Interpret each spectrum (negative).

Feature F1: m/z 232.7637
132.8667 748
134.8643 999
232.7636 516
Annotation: Reads as inorganic or metal-containing ion. This scan alone may not settle the call. tR 13 s. Energy setting: 25.

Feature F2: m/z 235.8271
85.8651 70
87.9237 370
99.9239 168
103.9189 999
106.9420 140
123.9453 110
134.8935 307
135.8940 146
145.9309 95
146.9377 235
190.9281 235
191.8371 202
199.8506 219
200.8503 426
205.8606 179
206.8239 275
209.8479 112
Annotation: Reads as inorganic or metal-containing ion. The spectrum may be mixed. tR 21 s. Energy setting: 25.

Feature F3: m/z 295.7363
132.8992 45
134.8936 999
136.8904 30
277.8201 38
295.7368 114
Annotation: Reads as inorganic or metal-containing ion. This scan alone may not settle the call. tR 43 s. Energy setting: 25.

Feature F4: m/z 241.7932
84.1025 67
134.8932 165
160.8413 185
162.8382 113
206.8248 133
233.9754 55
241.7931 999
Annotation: Reads as inorganic or metal-containing ion. tR 22 s. Energy setting: 25.

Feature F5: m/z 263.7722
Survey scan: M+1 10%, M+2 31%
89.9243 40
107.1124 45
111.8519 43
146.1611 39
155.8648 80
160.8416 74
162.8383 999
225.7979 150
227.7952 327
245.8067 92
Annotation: Reads as inorganic or metal-containing ion. tR 29 s. Energy setting: 25.

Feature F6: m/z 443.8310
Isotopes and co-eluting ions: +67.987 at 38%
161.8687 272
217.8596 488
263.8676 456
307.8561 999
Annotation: Reads as inorganic or metal-containing ion. tR 15 s. Energy setting: 25.

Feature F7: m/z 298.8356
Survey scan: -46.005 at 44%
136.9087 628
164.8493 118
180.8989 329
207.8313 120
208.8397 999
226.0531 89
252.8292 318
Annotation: Reads as inorganic or metal-containing ion. tR 9 s. Energy setting: 25.

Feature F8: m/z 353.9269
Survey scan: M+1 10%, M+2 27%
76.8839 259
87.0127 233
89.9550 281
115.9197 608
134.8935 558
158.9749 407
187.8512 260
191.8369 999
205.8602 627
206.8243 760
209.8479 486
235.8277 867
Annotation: Reads as inorganic or metal-containing ion. tR 21 s. Energy setting: 25.

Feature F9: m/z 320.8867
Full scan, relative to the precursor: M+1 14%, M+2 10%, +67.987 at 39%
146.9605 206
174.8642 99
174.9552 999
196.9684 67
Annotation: Reads as inorganic or metal-containing ion. tR 15 s. Energy setting: 25.

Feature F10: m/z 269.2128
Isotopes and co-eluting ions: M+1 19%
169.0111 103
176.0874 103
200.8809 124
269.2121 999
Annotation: The ion is C16H29O3-. This scan alone may not settle the call. tR 36 s. Energy setting: 25.

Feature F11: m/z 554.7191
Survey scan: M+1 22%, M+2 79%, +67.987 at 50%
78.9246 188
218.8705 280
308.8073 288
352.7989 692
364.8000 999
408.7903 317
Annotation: Reads as inorganic or metal-containing ion. tR 8 s. Energy setting: 25.

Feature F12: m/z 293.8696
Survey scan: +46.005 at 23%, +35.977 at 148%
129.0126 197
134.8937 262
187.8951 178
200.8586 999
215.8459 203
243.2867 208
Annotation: Reads as inorganic or metal-containing ion. tR 29 s. Energy setting: 25.

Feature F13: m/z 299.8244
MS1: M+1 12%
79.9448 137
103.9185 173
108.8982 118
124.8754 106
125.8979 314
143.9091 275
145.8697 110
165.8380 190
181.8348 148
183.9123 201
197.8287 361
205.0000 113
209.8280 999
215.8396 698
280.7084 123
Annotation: Reads as inorganic or metal-containing ion. tR 8 s. Energy setting: 25.

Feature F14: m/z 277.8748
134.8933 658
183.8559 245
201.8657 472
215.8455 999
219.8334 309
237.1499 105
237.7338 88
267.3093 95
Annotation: Reads as inorganic or metal-containing ion. tR 28 s. Energy setting: 25.

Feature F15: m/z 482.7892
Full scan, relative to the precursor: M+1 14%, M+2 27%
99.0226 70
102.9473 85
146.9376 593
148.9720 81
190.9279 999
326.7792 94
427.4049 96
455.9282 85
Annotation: Reads as inorganic or metal-containing ion. tR 7 s. Energy setting: 25.

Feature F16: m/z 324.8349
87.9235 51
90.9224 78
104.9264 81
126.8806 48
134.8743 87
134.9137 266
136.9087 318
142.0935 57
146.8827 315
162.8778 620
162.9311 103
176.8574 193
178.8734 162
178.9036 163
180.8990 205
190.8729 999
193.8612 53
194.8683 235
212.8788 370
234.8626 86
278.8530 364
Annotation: Reads as inorganic or metal-containing ion. The spectrum may be mixed. tR 8 s. Energy setting: 25.

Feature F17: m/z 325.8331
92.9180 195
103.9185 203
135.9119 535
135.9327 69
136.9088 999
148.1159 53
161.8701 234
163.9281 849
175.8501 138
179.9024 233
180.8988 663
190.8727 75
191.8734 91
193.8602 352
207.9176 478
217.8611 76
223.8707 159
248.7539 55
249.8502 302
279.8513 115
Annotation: Reads as inorganic or metal-containing ion. The spectrum may be mixed. tR 7 s. Energy setting: 25.

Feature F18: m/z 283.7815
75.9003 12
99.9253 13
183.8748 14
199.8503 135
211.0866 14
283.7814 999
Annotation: Reads as inorganic or metal-containing ion. tR 33 s. Energy setting: 25.

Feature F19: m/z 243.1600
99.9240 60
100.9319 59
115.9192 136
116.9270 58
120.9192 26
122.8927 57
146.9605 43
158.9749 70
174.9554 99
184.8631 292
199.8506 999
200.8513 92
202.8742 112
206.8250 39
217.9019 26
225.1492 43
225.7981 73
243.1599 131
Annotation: Reads as inorganic or metal-containing ion. The spectrum may be mixed. tR 20 s. Energy setting: 25.

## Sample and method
Organism: Homo sapiens
Acquired on: Thermo Q Exactive Orbitrap
Sample metadata: blank injection
Run details: extract: methanol-chloroform lipid extraction; method: negative ion mode; material: renal cancer cells; genotype: control shRNA (shNC); medium: DMEM with 10% fetal bovine serum; strain: RCC4
Study: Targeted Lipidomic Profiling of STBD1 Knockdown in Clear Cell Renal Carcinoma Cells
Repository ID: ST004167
